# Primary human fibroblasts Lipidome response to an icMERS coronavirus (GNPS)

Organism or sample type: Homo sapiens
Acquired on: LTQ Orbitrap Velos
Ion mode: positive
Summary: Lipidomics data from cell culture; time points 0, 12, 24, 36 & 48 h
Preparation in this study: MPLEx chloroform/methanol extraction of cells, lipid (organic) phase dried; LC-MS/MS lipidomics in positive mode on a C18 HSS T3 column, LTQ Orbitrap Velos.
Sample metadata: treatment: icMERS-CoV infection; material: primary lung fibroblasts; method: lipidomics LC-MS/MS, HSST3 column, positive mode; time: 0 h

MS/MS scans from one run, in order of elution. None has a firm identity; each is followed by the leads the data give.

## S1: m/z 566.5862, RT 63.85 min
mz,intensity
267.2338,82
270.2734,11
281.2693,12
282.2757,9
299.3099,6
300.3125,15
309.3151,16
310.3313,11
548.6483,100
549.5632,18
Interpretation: Composition C37H76NO2+; not identified further. A better scan would help confirm this.

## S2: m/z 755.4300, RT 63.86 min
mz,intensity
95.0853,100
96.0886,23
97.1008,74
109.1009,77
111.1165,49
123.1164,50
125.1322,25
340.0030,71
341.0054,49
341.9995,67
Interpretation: Fragments with one fitting formula: 125.1322 C9H17+, 123.1164 C9H15+, 111.1165 C8H15+, 109.1009 C8H13+, 97.1008 C7H13+, 95.0853 C7H11+. Formula: undetermined. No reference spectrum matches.

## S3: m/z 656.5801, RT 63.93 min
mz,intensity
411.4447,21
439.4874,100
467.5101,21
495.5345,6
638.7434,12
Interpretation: Ion formula probably C39H78NO6+.
Assigned peaks: 439.4874 = C30H63O+
